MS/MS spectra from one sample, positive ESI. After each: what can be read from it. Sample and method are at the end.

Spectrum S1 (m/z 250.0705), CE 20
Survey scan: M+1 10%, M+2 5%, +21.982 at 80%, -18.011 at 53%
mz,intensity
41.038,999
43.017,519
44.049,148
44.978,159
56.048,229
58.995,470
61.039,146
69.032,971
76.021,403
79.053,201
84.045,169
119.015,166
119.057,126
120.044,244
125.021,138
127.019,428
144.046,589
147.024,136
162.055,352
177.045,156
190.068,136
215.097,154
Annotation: By mass alone: 84.045 C4H6NO+, 56.048 C3H6N+, 44.049 C2H6N+, 43.017 C2H3O+, 41.038 C3H5+. Tentative formulas, best first: C9H16NO5S+ 0.29. Retention 6.4 min.

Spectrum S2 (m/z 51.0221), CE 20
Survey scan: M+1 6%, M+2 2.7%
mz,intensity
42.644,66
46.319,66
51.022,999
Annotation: Tentative composition C4H3+. May be an in-source fragment. Retention 6.4 min.

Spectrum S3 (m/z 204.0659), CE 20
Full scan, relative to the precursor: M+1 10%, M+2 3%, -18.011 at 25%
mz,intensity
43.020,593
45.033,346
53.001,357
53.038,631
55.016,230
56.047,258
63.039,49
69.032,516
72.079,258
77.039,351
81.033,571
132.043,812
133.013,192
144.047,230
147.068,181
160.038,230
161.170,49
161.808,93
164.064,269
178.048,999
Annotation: Losses from the precursor: C2H4O2 to 144.047. Tentative formulas, best first: C11H10NO3+ 0.55. Under C11H10NO3+: main product ions: 178.048 C9H8NO3+, 160.038 C9H6NO2+, 132.043 C8H6NO+, 81.033 C5H5O+, 77.039 C6H5+, 69.032 C4H5O+, 55.016 C3H3O+, 53.038 C4H5+, 53.001 C3HO+, 45.033 C2H5O+. Retention 6.3 min.

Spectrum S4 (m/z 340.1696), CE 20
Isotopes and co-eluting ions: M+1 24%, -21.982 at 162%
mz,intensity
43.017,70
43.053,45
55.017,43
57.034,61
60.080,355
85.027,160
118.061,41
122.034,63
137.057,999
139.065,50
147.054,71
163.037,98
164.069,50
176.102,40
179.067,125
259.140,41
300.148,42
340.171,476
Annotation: Tentative composition C17H26NO6+. A better scan would help confirm this. (p = 0.77). Retention 6.4 min.
Annotated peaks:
  43.017 C2H3O+
  43.053 C3H7+
  55.017 C3H3O+
  57.034 C3H5O+
  60.080 C3H10N+
  85.027 C4H5O2+
  137.057 C8H9O2+
  163.037 C9H7O3+
  164.069 C9H10NO2+
  179.067 C10H11O3+
  340.171 C17H26NO6+ (precursor)

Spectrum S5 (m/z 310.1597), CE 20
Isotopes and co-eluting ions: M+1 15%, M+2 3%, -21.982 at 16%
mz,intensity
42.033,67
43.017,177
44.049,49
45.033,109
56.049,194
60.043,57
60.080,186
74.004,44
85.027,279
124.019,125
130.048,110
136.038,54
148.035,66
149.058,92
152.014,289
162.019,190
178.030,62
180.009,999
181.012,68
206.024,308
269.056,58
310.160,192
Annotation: By mass alone: 60.080 C3H10N+, 60.043 C2H6NO+, 56.049 C3H6N+, 45.033 C2H5O+, 43.017 C2H3O+, 42.033 C2H4N+. Retention 6.4 min.

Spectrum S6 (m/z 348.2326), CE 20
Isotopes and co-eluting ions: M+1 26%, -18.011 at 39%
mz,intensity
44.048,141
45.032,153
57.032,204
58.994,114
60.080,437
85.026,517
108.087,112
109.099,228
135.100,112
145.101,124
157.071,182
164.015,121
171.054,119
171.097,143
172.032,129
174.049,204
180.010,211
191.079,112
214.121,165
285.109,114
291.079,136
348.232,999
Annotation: By mass alone: 135.100 C6H15O3+, 60.080 C3H10N+, 57.032 C3H5O+, 45.032 C2H5O+, 44.048 C2H6N+. Retention 6.4 min.

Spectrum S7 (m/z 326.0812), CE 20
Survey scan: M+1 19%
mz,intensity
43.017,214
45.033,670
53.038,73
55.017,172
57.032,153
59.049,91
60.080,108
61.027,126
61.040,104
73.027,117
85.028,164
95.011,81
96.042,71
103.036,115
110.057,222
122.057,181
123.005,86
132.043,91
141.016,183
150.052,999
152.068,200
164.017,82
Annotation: Tentative composition C14H16NO8+. A better scan would help confirm this. (p = 0.82). Retention 6.4 min.
Annotated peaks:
  43.017 C2H3O+
  45.033 C2H5O+
  53.038 C4H5+
  55.017 C3H3O+
  57.032 C3H5O+
  59.049 C3H7O+
  60.080 C3H10N+
  61.027 C2H5O2+
  73.027 C3H5O2+
  85.028 C4H5O2+
  95.011 C5H3O2+
  132.043 C8H6NO+
  141.016 C6H5O4+
  152.068 C8H10NO2+
  164.017 C4H6NO6+

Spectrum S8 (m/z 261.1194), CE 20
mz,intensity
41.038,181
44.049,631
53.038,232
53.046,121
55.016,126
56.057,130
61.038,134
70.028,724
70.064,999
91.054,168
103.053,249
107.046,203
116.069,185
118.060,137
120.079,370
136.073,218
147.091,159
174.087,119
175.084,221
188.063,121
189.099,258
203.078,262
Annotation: [M+H]+ of C14H16N2O3; a weak lead is cyclo(tyrosyl-prolyl), O=C1NC(Cc2ccc(O)cc2)C(=O)N2CCCC12 or something close to it. A better scan would help confirm this. (p = 0.54). Retention 6.3 min.
Candidates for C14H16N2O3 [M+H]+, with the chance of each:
  cyclo(tyrosyl-prolyl), O=C1NC(Cc2ccc(O)cc2)C(=O)N2CCCC12: 0.54
  something else: 0.46
Annotated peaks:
  41.038 C3H5+
  44.049 C2H6N+
  53.038 C4H5+
  55.016 C3H3O+
  70.028 C3H4NO+
  70.064 C4H8N+
  91.054 C7H7+
  103.053 C8H7+
  107.046 C2H7N2O3+
  116.069 C5H10NO2+
  120.079 C8H10N+
  136.073 C8H10NO+
  147.091 C9H11N2+
  175.084 C10H11N2O+ loss of C4H6O2

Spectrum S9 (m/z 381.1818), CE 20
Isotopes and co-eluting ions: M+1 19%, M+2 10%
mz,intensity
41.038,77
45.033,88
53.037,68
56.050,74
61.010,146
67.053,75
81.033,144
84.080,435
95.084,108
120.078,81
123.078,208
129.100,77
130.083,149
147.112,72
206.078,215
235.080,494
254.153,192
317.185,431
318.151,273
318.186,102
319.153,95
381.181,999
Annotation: By mass alone: 84.080 C5H10N+, 56.050 C3H6N+, 45.033 C2H5O+, 41.038 C3H5+. Tentative formulas, best first: C19H29N2O4S+ 0.31. Retention 6.3 min.

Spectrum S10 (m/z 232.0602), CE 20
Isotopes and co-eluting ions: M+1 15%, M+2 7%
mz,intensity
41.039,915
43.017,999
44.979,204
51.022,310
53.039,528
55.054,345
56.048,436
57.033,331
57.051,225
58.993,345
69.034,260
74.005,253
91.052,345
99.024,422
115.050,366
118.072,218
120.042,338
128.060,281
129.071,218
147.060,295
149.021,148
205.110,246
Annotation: Tentative formulas, best first: C12H10NO4+ 0.61. If right, neutral C12H9NO4, [M+H]+. Under C12H10NO4+: fragment formulas: 149.021 C8H5O3+, 129.071 C10H9+, 91.052 C7H7+, 69.034 C4H5O+, 57.033 C3H5O+, 53.039 C4H5+, 51.022 C4H3+, 43.017 C2H3O+, 41.039 C3H5+. Retention 6.4 min.

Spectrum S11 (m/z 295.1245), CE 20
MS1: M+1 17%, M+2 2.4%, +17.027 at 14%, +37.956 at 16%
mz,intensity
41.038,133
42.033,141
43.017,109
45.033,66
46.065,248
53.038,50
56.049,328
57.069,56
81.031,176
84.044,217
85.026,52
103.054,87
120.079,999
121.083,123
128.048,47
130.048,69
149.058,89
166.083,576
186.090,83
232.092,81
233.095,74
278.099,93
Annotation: [M+H]+ of C14H18N2O5; best candidate, uncertain: Glutamylphenylalanine, NC(CCC(=O)NC(Cc1ccccc1)C(=O)O)C(=O)O. (p = 0.58). Retention 6.3 min.
Candidates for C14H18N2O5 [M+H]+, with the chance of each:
  Glutamylphenylalanine, NC(CCC(=O)NC(Cc1ccccc1)C(=O)O)C(=O)O: 0.58
  something else: 0.42
Annotated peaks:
  41.038 C3H5+
  42.033 C2H4N+
  43.017 C2H3O+
  45.033 C2H5O+
  46.065 C2H8N+
  53.038 C4H5+
  56.049 C3H6N+
  57.069 C4H9+
  81.031 C5H5O+
  84.044 C4H6NO+
  85.026 C4H5O2+
  103.054 C8H7+
  120.079 C8H10N+
  128.048 C9H6N+
  130.048 C5H8NO3+
  149.058 C9H9O2+
  186.090 C12H12NO+
  278.099 C14H16NO5+ loss of NH3

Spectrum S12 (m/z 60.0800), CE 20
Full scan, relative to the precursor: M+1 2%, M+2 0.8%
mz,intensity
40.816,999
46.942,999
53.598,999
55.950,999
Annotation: Tentative composition C3H10N+. May be an in-source fragment. Much of the strong signal is not assigned to this ion. Retention 6.4 min.

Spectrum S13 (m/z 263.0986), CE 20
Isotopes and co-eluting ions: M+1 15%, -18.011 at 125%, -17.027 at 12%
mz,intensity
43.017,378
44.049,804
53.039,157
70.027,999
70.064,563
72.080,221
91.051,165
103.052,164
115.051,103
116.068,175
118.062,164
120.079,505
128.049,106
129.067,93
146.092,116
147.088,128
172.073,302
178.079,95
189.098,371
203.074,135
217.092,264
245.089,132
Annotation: Losses from the precursor: H2O to 245.089, CH2O2 to 217.092, C2H2O3 to 189.098. Tentative formulas, best first: C13H15N2O4+ 0.54. If right, neutral C13H14N2O4, [M+H]+. Under C13H15N2O4+: main product ions: 245.089 C13H13N2O3+, 129.067 C5H9N2O2+, 128.049 C9H6N+, 120.079 C8H10N+, 116.068 C5H10NO2+, 115.051 C4H7N2O2+, 103.052 C8H7+, 91.051 C2H7N2O2+, 72.080 C4H10N+, 70.064 C4H8N+, 70.027 C3H4NO+, 53.039 C4H5+, 44.049 C2H6N+, 43.017 C2H3O+. Retention 6.3 min.

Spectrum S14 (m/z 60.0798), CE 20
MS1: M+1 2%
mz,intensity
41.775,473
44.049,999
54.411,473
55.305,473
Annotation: Ion formula C3H10N+; adduct and structure open. A better scan would help confirm this. Much of the strong signal is not assigned to this ion. Retention 6.4 min.

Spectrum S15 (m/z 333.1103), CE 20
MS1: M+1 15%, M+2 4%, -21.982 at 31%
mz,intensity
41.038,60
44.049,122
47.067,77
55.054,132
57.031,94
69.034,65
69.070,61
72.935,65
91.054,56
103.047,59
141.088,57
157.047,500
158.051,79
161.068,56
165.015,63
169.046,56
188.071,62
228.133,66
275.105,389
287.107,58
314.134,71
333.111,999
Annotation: Losses from the precursor: CH2O2 to 287.107. By mass alone: 69.070 C5H9+, 57.031 C3H5O+, 55.054 C4H7+, 44.049 C2H6N+, 41.038 C3H5+. Retention 6.4 min.

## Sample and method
Sample origin: Homo sapiens
MS platform: Bruker TIMS tof MS
Preparation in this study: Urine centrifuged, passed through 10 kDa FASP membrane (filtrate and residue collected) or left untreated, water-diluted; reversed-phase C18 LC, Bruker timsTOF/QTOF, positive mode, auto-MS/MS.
Sample metadata: material: urine; extract: untreated raw urine; factor: Metabolite peak Area; sample source: Urine; chromatography: Reversed phase; Bruker Intensity Solo 1.8 C18-2 (2.1 × 100 mm 1.8 μm 90 Å)
Study: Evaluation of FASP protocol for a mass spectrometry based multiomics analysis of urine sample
